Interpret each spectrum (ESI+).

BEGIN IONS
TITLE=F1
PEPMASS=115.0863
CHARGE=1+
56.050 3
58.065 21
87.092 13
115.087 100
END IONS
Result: Tentatively 1,3-Dimethyl-2-imidazolidinone, CN1CCN(C)C1=O (C5H10N2O, [M+H]+). Retention 635 s.
Peaks: 56.050: C3H6N+ | 58.065: C3H8N+ | 87.092: C4H11N2+ | 115.087: C5H11N2O+ precursor
Chance of each structure for C5H10N2O [M+H]+: 1,3-Dimethyl-2-imidazolidinone, CN1CCN(C)C1=O 68% | 1-methylpiperazin-2-one, CN1CCNCC1=O 7% | other 25%

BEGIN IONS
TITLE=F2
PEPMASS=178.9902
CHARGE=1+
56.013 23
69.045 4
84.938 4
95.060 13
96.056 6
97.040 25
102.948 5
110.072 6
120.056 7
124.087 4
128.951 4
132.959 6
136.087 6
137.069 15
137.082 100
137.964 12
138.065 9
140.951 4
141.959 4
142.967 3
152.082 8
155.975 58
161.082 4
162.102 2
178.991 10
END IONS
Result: Unknown. Retention 635 s.

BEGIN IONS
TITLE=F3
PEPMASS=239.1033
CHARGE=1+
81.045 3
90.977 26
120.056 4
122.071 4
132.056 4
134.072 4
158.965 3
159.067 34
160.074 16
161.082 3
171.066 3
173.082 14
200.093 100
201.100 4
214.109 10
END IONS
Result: Likely formula C12H10N6 ([M+H]+, ion C12H11N6+). A better scan would help confirm this. Retention 635 s.
Peaks: 122.071: C6H8N3+ | 159.067: C8H7N4+ | 160.074: C8H8N4+• | 173.082: C9H9N4+ | 200.093: C10H10N5+
Chance of each structure for C12H10N6 [M+H]+: Cc1nnc2c3nnc(C)n3c3ccccc3n12 20% | other 80%

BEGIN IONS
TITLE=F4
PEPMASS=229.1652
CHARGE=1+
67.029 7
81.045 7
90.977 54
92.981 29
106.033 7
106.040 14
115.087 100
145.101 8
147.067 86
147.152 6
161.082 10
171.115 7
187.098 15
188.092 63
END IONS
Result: Ion formula C10H21N4O2+; adduct and structure open. A better scan would help confirm this. Much of the strong signal is not assigned to this ion. Retention 643 s.

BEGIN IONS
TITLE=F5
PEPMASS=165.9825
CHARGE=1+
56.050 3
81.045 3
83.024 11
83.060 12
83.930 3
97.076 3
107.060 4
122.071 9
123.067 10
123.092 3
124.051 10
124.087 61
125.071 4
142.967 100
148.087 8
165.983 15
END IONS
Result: No confident match or formula. Retention 646 s.

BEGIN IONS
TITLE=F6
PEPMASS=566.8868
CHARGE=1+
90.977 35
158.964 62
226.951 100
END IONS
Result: Likely inorganic or metal-containing ion. Retention 650 s.

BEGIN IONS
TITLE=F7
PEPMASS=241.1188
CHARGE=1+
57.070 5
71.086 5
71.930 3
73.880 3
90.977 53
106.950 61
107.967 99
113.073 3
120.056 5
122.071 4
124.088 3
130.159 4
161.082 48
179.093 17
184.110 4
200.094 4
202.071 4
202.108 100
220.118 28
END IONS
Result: Ion formula C12H13N6+; adduct and structure open. This ion alone may not settle the call. Much of the strong signal is not assigned to this ion. Retention 656 s.

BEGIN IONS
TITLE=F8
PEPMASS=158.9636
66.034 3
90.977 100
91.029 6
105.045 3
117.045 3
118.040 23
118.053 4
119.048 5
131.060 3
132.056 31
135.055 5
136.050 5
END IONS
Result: Unassigned. Retention 656 s.

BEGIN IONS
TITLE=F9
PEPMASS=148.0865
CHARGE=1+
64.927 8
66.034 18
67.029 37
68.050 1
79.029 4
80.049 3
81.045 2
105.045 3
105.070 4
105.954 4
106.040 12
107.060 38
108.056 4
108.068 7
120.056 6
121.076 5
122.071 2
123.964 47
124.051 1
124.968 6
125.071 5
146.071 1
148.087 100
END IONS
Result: Ion formula C8H10N3+; adduct and structure open. Retention 658 s.
Peaks: 66.034: C4H4N+ | 67.029: C3H3N2+ | 79.029: C4H3N2+ | 80.049: C5H6N+ | 81.045: C4H5N2+ | 105.045: C6H5N2+ | 106.040: C5H4N3+ | 107.060: C6H7N2+ | 108.056: C5H6N3+ | 108.068: C6H8N2+• | 120.056: C6H6N3+ | 121.076: C7H9N2+ | 122.071: C6H8N3+ | 148.087: C8H10N3+ precursor

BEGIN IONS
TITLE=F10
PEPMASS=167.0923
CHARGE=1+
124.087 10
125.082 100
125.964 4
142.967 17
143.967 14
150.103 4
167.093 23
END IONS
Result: Likely formula C7H10N4O ([M+H]+, ion C7H11N4O+). Retention 659 s.
Peaks: 124.087: C6H10N3+ | 125.082: C5H9N4+ | 167.093: C7H11N4O+ precursor

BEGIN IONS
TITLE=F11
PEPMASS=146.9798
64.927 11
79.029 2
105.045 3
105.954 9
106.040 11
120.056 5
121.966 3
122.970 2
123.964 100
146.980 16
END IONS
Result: Likely magnesium adduct ion: MgC2H4N2O2Cl+. Retention 662 s.

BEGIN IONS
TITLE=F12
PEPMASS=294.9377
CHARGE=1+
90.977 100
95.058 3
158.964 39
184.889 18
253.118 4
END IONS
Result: Likely inorganic or metal-containing ion. Retention 662 s.

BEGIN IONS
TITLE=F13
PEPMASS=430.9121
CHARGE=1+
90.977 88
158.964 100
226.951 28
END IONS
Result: Likely salt cluster ion: C6H6O12Na7+. Retention 662 s.

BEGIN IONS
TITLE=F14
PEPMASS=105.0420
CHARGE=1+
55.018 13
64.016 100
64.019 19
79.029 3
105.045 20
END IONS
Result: Ion formula C4H6N2Na+; adduct and structure open. A better scan would help confirm this. Retention 663 s.
Peaks: 64.016: C2H3NNa+ | 64.019: C4H2N+

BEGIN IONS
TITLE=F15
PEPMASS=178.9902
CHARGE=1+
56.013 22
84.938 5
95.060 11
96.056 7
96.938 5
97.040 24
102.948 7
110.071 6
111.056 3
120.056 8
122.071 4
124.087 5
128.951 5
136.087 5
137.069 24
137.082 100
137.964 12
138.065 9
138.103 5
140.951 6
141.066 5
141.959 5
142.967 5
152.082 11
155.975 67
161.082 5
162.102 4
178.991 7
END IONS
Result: Not annotated. Retention 665 s.

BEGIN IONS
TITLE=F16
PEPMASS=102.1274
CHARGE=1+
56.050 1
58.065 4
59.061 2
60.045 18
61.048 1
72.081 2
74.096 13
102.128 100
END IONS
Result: Ion formula C6H16N+; adduct and structure open. Retention 667 s.

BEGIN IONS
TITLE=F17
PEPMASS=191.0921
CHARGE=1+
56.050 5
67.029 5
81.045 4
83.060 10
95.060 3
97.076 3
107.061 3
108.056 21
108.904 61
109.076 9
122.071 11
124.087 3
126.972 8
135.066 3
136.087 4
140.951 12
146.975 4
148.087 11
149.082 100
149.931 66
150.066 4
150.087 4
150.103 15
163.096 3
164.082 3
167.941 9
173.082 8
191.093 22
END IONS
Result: Ion formula C9H11N4O+; adduct and structure open. Retention 669 s.

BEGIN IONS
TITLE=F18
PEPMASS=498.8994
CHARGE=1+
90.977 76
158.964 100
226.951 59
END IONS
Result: Likely salt cluster ion: C7H3O10F6Na6+. Retention 672 s.

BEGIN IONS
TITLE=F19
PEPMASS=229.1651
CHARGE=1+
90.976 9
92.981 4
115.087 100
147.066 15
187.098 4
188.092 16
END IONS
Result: Ion formula C10H21N4O2+; adduct and structure open. A better scan would help confirm this. Retention 676 s.
Peaks: 115.087: C5H11N2O+

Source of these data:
Species: Nasua nasua
MS platform: Q Exactive
Preparation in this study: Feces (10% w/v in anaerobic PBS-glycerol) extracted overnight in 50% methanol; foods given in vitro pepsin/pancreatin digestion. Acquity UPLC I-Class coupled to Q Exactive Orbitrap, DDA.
Material: feces
Extract: 50% methanol
Method: LC-MS/MS, Q Exactive, DDA
Study: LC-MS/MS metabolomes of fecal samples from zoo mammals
Tags: Feces
Accession: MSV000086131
